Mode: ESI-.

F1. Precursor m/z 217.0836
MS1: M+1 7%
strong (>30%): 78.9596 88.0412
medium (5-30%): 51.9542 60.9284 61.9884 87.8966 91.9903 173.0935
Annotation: Losses from the precursor: CO2 to 173.0935, C5H7NO3 to 88.0412. Small ions: 173.0935 C7H13N2O3-. Observed at 12.1 min. Energy setting: 53.

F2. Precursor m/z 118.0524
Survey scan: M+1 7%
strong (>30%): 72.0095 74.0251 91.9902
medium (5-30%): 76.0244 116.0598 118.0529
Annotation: Losses from the precursor: C2H6O to 72.0095. Small ions: 74.0251 C2H4NO2-, 72.0095 C2H2NO2-. Observed at 21.5 min. Energy setting: 53.

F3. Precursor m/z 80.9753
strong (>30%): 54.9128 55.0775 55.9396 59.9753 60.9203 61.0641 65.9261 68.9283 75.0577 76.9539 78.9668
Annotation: Likely inorganic or metal-containing ion. Confidence 0.65. Observed at 20.9 min. Energy setting: 53.

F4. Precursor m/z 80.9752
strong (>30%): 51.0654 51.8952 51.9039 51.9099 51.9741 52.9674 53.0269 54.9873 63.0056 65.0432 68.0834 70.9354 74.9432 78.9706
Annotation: Likely inorganic or metal-containing ion. Confidence 0.65. Observed at 24.2 min. Energy setting: 53.

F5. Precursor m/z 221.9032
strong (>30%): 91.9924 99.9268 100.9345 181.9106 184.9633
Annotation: Likely inorganic or metal-containing ion. Confidence 0.65. Observed at 30.3 min. Energy setting: 53.

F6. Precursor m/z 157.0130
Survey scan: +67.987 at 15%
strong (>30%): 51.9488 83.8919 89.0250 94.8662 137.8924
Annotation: Likely inorganic or metal-containing ion. Confidence 0.65. Observed at 17.9 min. Energy setting: 53.

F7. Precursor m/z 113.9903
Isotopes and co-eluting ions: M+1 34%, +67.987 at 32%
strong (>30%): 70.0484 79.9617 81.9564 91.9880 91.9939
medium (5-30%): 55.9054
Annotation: Likely inorganic or metal-containing ion. Confidence 0.65. Observed at 11.6 min. Energy setting: 53.

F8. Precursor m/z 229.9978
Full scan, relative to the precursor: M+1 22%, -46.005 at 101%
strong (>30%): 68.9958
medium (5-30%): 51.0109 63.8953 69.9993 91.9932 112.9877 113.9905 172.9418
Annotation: Tentative composition C4H3F6O4-. What was isolated is the M+1 isotope of that ion. Confidence 0.55. Observed at 21.1 min. Energy setting: 53.

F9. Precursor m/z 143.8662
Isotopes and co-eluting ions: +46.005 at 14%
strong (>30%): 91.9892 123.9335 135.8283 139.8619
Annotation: Likely inorganic or metal-containing ion. Confidence 0.65. Observed at 26.1 min. Energy setting: 53.

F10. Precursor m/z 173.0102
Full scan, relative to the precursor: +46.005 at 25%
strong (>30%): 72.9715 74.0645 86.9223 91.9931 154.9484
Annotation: Likely inorganic or metal-containing ion. Confidence 0.65. Observed at 15.3 min. Energy setting: 53.

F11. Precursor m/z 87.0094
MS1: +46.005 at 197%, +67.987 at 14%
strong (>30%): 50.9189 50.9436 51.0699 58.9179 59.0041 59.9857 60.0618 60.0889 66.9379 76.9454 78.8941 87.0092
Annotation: Likely inorganic or metal-containing ion. Confidence 0.65. Observed at 26.5 min. Energy setting: 53.

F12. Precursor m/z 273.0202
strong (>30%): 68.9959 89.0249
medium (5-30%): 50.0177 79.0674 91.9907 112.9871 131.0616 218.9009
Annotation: Small ions: 131.0616 C8H7N2-, 89.0249 C3H5O3-. Observed at 13.4 min. Energy setting: 53.

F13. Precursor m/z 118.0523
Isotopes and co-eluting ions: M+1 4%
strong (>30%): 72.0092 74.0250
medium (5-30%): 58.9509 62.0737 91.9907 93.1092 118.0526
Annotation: Small ions: 74.0250 C2H4NO2-, 72.0092 C2H2NO2-. Observed at 25.7 min. Energy setting: 53.

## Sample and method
Sample origin: Mus musculus
MS platform: Thermo Q Exactive Orbitrap
Study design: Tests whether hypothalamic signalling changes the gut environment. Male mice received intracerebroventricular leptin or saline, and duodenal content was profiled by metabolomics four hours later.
Time: 4 h after injection
Material: duodenum intestinal content
Dose: 3 µg per mouse
Treatment: intracerebroventricular leptin
Run details: chromatography: HILIC; Merck SeQuant ZIC-HILIC (150 x 2.1 mm, 5 µm)
Data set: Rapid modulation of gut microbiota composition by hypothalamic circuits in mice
